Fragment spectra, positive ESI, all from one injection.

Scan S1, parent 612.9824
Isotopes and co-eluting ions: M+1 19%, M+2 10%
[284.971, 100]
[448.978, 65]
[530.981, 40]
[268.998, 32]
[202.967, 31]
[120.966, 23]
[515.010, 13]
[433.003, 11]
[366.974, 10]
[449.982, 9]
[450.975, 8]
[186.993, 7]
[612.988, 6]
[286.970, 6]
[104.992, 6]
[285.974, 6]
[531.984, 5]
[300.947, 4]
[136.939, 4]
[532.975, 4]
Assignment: Likely inorganic or metal-containing ion. Retention time: 1078 s. Collision energy 20.

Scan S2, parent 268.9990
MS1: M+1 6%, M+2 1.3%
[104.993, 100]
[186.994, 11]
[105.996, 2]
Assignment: Reads as salt cluster ion (C6H9O6Na4+). Retention time: 1060 s. Collision energy 20.

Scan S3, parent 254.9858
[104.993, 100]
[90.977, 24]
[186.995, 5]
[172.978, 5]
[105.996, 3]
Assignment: Reads as salt cluster ion (C5H7O6Na4+). Retention time: 1052 s. Collision energy 20.

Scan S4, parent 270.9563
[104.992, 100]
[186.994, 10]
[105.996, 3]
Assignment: Reads as salt cluster ion (C5H7O6Na3K+). Retention time: 1079 s. Collision energy 20.

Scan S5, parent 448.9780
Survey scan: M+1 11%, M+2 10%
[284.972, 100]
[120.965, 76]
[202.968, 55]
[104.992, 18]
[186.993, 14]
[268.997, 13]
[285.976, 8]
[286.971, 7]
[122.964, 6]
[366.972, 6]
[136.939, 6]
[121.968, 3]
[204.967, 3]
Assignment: Likely inorganic or metal-containing ion. Retention time: 1078 s. Collision energy 20.

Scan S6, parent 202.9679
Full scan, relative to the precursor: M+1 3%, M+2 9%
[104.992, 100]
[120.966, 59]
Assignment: Reads as salt cluster ion (C2H6O6PNa2+). Retention time: 1075 s. Collision energy 20.

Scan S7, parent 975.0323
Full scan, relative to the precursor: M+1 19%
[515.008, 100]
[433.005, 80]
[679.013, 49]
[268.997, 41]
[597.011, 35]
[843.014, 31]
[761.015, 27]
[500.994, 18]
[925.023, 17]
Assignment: Reads as salt cluster ion (C22H35O25Na12+). Retention time: 1054 s. Collision energy 20.

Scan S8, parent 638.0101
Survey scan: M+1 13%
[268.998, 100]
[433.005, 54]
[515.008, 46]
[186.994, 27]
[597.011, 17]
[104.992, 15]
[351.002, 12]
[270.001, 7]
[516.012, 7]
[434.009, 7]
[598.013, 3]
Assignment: Likely multiply charged ion. This ion alone may not settle the call. Retention time: 1058 s. Collision energy 20.

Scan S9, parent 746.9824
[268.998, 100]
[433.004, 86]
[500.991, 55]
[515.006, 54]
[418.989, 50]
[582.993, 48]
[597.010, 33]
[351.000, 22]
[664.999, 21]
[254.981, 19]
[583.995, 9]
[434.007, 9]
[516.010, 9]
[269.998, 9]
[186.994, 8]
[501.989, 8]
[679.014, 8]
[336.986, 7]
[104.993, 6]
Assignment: Reads as salt cluster ion (C16H25O18ClNa9+). Retention time: 1067 s. Collision energy 20.

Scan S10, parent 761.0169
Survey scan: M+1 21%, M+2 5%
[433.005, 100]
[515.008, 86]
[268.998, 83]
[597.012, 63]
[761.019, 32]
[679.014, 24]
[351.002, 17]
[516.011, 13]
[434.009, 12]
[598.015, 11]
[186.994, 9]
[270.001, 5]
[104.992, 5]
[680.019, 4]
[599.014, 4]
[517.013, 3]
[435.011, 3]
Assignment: Reads as salt cluster ion (C18H27O18Na10+). Retention time: 1057 s. Collision energy 20.

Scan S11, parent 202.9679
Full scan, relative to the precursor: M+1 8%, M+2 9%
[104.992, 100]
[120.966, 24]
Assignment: Reads as salt cluster ion (C4H6O4Na2K+). Retention time: 1073 s. Collision energy 20.

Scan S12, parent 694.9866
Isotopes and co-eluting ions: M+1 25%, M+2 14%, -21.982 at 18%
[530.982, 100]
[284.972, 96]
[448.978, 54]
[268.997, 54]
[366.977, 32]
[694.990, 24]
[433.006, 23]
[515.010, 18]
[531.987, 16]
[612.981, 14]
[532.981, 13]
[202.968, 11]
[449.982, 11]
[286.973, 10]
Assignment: Reads as salt cluster ion (C14H24O18PNa8+). Retention time: 1076 s. Collision energy 20.

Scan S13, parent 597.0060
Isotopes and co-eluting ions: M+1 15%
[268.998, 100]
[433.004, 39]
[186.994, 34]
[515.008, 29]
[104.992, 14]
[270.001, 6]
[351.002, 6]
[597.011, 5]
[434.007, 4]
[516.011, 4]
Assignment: Reads as salt cluster ion (C14H21O14Na8+). A better scan would help confirm this. Retention time: 1061 s. Collision energy 20.

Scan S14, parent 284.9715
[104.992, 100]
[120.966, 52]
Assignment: Likely inorganic or metal-containing ion. Retention time: 1067 s. Collision energy 20.

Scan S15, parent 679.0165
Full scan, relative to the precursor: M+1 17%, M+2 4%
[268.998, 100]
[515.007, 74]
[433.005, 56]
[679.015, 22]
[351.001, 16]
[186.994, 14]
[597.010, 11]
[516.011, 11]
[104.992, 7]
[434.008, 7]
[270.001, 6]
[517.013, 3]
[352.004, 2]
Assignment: Reads as salt cluster ion (C16H24O16Na9+). Retention time: 1061 s. Collision energy 20.

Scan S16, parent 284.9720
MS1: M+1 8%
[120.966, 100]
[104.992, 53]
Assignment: Likely inorganic or metal-containing ion. Retention time: 1069 s. Collision energy 20.

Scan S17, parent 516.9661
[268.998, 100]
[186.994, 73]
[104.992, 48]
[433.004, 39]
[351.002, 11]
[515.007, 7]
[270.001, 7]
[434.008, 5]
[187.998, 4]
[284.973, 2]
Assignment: Reads as salt cluster ion (C9H16O14PNa6+). The spectrum may be mixed. Retention time: 1077 s. Collision energy 20.

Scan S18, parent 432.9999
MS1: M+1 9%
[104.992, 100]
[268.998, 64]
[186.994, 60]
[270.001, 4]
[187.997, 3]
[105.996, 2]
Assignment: Reads as salt cluster ion (C10H15O10Na6+). Retention time: 1060 s. Collision energy 20.

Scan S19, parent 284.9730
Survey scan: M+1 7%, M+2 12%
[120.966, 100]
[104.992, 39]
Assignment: Likely inorganic or metal-containing ion. Retention time: 1072 s. Collision energy 20.

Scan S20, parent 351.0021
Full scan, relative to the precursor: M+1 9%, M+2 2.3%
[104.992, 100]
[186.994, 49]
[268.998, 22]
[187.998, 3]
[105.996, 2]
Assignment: Reads as salt cluster ion (C8H12O8Na5+). Retention time: 1057 s. Collision energy 20.

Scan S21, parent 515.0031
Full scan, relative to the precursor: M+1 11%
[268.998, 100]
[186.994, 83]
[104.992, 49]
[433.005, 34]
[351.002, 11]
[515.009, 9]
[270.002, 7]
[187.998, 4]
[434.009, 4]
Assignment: Reads as salt cluster ion (C12H18O12Na7+). A better scan would help confirm this. Retention time: 1061 s. Collision energy 20.

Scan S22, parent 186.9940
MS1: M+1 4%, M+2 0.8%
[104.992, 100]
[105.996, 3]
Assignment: Reads as salt cluster ion (C4H6O4Na3+). Retention time: 1060 s. Collision energy 20.

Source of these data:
Source: Homo sapiens
MS platform: Bruker Impact II QqTOF
This injection: method: HILIC; SeQuant ZIC-pHILIC Column; Bruker Impact II QqTOF; material: serum; clinical group: compensated NAFLD-related cirrhosis; chromatography: HILIC; SeQuant ZIC-pHILIC Column
Study: Cirrhosis-related metabolomics study
